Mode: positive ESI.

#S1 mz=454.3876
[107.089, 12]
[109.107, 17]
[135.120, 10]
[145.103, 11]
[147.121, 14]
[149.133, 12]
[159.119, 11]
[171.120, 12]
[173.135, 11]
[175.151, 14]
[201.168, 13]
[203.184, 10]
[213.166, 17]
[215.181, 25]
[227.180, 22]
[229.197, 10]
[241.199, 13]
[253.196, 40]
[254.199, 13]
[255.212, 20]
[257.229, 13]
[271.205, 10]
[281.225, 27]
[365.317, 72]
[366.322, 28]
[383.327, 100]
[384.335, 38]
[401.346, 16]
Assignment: Fragments with one fitting formula: 149.133 C11H17+. No confident formula. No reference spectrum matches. Elutes at 5.9 min.

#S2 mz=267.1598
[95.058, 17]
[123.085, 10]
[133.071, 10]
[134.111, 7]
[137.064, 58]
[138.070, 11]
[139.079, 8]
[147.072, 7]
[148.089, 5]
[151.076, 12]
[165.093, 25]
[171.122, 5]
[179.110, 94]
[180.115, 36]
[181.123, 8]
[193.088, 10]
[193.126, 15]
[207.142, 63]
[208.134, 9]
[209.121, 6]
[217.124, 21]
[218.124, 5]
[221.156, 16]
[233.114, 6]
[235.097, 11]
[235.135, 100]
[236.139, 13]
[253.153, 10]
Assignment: Likely formula C15H22O4 ([M+H]+, ion C15H23O4+). Much of the strong signal is not assigned to this ion. Elutes at 5.5 min.

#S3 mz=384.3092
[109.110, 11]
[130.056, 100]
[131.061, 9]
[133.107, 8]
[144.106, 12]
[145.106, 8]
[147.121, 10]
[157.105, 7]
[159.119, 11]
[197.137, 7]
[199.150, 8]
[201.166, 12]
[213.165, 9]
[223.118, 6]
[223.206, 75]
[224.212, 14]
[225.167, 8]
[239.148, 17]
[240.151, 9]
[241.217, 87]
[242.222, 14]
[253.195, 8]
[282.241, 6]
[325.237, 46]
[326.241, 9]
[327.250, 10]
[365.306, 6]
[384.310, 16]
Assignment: Best ion formula, uncertain: C22H42NO4+. Class: Fatty Acyls. Elutes at 5.6 min.
Assigned peaks: m/z 384.310 precursor; m/z 327.250 C19H35O4+ loss of C3H7N; m/z 325.237 C19H33O4+ loss of C3H9N; m/z 282.241 C17H32NO2+; m/z 253.195 C19H25+; m/z 241.217 C15H29O2+; m/z 223.206 C15H27O+

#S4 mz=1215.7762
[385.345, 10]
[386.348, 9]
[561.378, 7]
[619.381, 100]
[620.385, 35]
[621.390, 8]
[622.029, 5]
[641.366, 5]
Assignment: Ion formula C66H112NaO18+; adduct and structure open. This ion alone may not settle the call. Much of the strong signal is not assigned to this ion. Elutes at 5.8 min.

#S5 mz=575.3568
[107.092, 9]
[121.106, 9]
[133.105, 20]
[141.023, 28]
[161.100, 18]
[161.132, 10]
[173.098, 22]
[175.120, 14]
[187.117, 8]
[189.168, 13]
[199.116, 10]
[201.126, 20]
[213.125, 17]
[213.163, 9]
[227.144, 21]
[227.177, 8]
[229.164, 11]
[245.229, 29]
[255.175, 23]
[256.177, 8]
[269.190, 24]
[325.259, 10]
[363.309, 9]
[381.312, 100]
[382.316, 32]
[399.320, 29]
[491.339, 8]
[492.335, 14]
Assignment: Fragments with one fitting formula: 161.132 C12H17+. No confident formula. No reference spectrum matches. Elutes at 5.9 min.

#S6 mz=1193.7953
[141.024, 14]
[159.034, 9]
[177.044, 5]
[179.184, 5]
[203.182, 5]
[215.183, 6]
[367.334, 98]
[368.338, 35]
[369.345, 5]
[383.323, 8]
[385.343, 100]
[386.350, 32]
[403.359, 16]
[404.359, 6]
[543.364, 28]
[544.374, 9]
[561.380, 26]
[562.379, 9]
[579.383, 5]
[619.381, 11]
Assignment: Likely formula C33H56O9 ([2M+H]+, ion C66H113O18+). Class: Steroids and steroid derivatives. This ion alone may not settle the call. Elutes at 5.7 min.
Assigned peaks: m/z 403.359 C27H47O2+; m/z 385.343 C27H45O+; m/z 367.334 C27H43+

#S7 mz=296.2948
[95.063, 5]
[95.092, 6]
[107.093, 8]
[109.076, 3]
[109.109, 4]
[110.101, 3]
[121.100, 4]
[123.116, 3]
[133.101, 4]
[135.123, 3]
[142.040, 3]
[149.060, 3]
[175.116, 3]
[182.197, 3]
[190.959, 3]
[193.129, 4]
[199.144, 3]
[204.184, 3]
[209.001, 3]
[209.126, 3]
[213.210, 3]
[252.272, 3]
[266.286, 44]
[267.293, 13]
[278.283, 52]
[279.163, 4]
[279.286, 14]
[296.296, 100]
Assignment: Best ion formula, uncertain: C19H38NO+. Elutes at 5.5 min.
Assigned peaks: m/z 296.296 precursor; m/z 278.283 C19H36N+ loss of H2O; m/z 266.286 C18H36N+ loss of CH2O; m/z 133.101 C10H13+; m/z 123.116 C9H15+; m/z 121.100 C9H13+

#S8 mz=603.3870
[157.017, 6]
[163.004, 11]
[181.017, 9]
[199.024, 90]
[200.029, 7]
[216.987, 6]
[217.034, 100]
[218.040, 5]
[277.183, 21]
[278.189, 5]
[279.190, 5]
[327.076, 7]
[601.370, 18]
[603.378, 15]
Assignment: Likely formula C33H56O8 ([M+Na]+, ion C33H56NaO8+). Class: Steroids and steroid derivatives. Elutes at 6.0 min.
Assigned peaks: m/z 217.034 C8H9O7+; m/z 199.024 C8H7O6+

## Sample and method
Source given for the study: animalia
Mass spectrometer: maXis
Preparation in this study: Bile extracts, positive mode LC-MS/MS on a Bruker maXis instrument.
Method: positive mode LC-MS/MS, maXis
Material: bile
Study: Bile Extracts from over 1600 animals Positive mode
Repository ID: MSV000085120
